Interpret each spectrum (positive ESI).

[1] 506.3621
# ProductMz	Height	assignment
57.0707	5	C4H9+
59.0613	100
71.0738	5
86.0972	66	C5H12N+
88.1130	23	C5H14N+
90.9772	6
91.9282	13
91.9344	7
124.9999	13	C2H6O4P+
163.0159	22	C5H8O4P+
181.0260	4	C5H10O5P+
184.0742	9	C5H15NO4P+
447.2904	11	C23H44O6P+ loss of C3H9N
506.3628	97	C26H53NO6P+ precursor
Interpretation: Best ion formula, uncertain: C26H53NO6P+. Class: Glycerophospholipids. A better scan would help confirm this. tR 328 s.

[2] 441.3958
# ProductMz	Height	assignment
57.0708	22	C4H9+
59.0613	100
71.0864	39	C5H11+
83.0503	4
85.1017	18	C6H13+
88.1128	17
91.9287	4
91.9334	4
101.0603	24	C5H9O2+
111.0444	26	C6H7O2+
129.0552	36	C6H9O3+
147.0656	27	C6H11O4+
404.3516	13
405.3562	4
Interpretation: Ion C27H53O4+, likely [M+H]+ of C27H52O4; structure open. Class: Fatty Acyls. tR 327 s.
Structure candidates for C27H52O4 [M+H]+, most likely first: CCCCCCCCCCCCCOC(=O)CCCCC(=O)OCCCCCCCC (in silico) 14% | not listed 86%

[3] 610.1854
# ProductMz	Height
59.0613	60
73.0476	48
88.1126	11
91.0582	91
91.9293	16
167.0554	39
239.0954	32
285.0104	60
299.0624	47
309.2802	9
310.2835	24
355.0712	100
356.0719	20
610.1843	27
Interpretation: Reads as siloxane background ion. tR 322 s.

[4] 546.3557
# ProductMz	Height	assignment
59.0613	41
86.0972	20	C5H12N+
88.1127	10	C5H14N+
91.9277	11
91.9337	16
95.0858	5	C7H11+
104.1076	100	C5H14NO+
146.9816	17	C2H5NaO4P+
177.0918	6	C11H13O2+
341.3053	9	C21H41O3+
487.2809	37	C23H45NaO7P+ loss of C3H9N
488.2804	6	C22H44NNaO7P+ loss of C4H10
528.0589	5
546.3531	59	C26H54NNaO7P+ precursor
Interpretation: A weak lead: LPC 18:0, C26H54NO7P, [M+Na]+. tR 326 s.

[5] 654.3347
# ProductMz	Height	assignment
57.0707	12	C4H9+
59.0613	50
83.0497	9	C5H7O+
88.1128	11
91.9318	60
147.1161	8
206.1608	7
245.1925	8	C17H25O+
337.0245	15
383.2758	7
393.0889	8	C15H23O8P2+
581.2460	12	C29H43O8P2+ loss of C4H11N
637.3078	100	C33H51O8P2+ loss of NH3
638.3112	26
Interpretation: [M+NH4]+ of C33H50O8P2; best candidate, uncertain: CC(C)(C)c1ccc(OP2(=O)OCC3(CO2)COP(=O)(Oc2ccc(C(C)(C)C)cc2C(C)(C)C)OC3)c(C(C)(C)C)c1. A better scan would help confirm this. tR 325 s.
Structure candidates for C33H50O8P2 [M+NH4]+, most likely first: CC(C)(C)c1ccc(OP2(=O)OCC3(CO2)COP(=O)(Oc2ccc(C(C)(C)C)cc2C(C)(C)C)OC3)c(C(C)(C)C)c1 64% | not listed 36%

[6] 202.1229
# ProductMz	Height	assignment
145.0887	1
173.0838	1
174.0918	42	C11H12NO+ loss of C2H4
175.0954	4
202.1231	100	C13H16NO+ precursor
Interpretation: [M+H]+ of C13H15NO; best candidate, uncertain: 6-ethoxy-2,4-dimethylquinoline, CCOc1ccc2nc(C)cc(C)c2c1. Class: Quinolines and derivatives. tR 329 s.
Structure candidates for C13H15NO [M+H]+, most likely first: 6-ethoxy-2,4-dimethylquinoline, CCOc1ccc2nc(C)cc(C)c2c1 67% | not listed 33%

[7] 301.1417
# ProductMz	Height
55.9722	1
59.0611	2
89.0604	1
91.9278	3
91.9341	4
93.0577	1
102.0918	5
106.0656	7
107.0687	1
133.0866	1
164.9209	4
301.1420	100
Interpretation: Fragments with one fitting formula: 106.0656 C7H8N+, 89.0604 C4H9O2+, 59.0611 C2H7N2+. Often a marker: 89.0604 (polyethylene glycol unit); isomers are possible. tR 333 s.

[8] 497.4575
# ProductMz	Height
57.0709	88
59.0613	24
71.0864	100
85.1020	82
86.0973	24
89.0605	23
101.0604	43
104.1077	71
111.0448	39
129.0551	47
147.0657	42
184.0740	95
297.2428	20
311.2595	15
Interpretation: Fragments with one fitting formula: 104.1077 C5H14NO+, 89.0605 C4H9O2+, 86.0973 C5H12N+, 85.1020 C6H13+, 71.0864 C5H11+, 59.0613 C2H7N2+, 57.0709 C4H9+. Often a marker: 104.1077 (choline), 89.0605 (polyethylene glycol unit); isomers are possible. tR 329 s.

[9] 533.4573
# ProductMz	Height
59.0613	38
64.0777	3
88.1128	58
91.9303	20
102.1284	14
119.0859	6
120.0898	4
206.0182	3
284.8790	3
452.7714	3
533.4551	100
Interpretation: Best ion formula, uncertain: C32H62NaO4+. This ion alone may not settle the call. Some main peaks are unassigned, so the spectrum may be mixed. tR 323 s.

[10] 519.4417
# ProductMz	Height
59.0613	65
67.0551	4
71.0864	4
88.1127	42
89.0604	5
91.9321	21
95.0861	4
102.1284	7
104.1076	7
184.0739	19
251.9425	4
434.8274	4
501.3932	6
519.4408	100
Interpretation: Best ion formula, uncertain: C31H60NaO4+. This ion alone may not settle the call. Some main peaks are unassigned, so the spectrum may be mixed. tR 325 s.

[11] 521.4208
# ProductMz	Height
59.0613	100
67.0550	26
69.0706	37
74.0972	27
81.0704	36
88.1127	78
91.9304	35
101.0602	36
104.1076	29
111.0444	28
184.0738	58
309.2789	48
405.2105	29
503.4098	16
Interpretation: Fragments with one fitting formula: 104.1076 C5H14NO+, 88.1127 C5H14N+, 81.0704 C6H9+, 74.0972 C4H12N+, 69.0706 C5H9+, 67.0550 C5H7+, 59.0613 C2H7N2+. Often a marker: 104.1076 (choline); isomers are possible. tR 334 s.

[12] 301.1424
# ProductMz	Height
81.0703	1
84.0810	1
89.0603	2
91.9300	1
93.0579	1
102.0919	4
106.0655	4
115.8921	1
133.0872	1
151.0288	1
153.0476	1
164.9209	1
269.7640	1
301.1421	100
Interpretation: Fragments with one fitting formula: 106.0655 C7H8N+, 89.0603 C4H9O2+, 84.0810 C5H10N+, 81.0703 C6H9+. Often a marker: 89.0603 (polyethylene glycol unit), 84.0810 (lysine or pipecolate immonium); isomers are possible. tR 324 s.

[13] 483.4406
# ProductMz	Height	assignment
57.0708	74	C4H9+
59.0614	60
71.0864	100	C5H11+
85.1019	66	C6H13+
88.1131	11
89.0605	78
91.9318	27
101.0608	46	C5H9O2+
111.0447	56	C6H7O2+
129.0553	47	C6H9O3+
133.0864	33
147.0657	34	C6H11O4+
283.1766	53
297.2434	21	C18H33O3+
Interpretation: Ion C30H59O4+, likely [M+H]+ of C30H58O4; structure open. Class: Fatty Acyls. tR 330 s.
Structure candidates for C30H58O4 [M+H]+, most likely first: bis(10-methylundecyl) hexanedioate, CC(C)CCCCCCCCCOC(=O)CCCCC(=O)OCCCCCCCCCC(C)C 7% | didodecyl hexanedioate, CCCCCCCCCCCCOC(=O)CCCCC(=O)OCCCCCCCCCCCC 4% | not listed 89%

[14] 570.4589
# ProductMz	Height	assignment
59.0613	100
60.0816	3
73.0289	5	C3H5O2+
74.0972	5
88.1129	36
89.0605	47	C4H9O2+
91.9313	4
102.1284	13
133.0864	25	C6H13O3+
177.1122	3
227.2025	3
371.2276	27	C16H35O9+
570.4660	3	C29H64NO9+ precursor
Interpretation: Best ion formula, uncertain: C29H64NO9+. The call may need more than this one scan. tR 333 s.

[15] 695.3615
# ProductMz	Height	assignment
59.0613	100	C2H7N2+
88.1127	13	C5H14N+
91.9278	9
91.9337	13
97.0144	3
101.0275	3
253.0906	4
436.3463	4
Interpretation: Best ion formula, uncertain: C35H57N2O8P2+. This ion alone may not settle the call. tR 326 s.

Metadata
Organism: Homo sapiens
MS platform: Q-Exactive
Preparation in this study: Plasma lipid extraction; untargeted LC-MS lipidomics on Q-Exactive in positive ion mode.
Clinical group: normal control
Method: positive mode LC-MS, Q-Exactive
Material: plasma
Data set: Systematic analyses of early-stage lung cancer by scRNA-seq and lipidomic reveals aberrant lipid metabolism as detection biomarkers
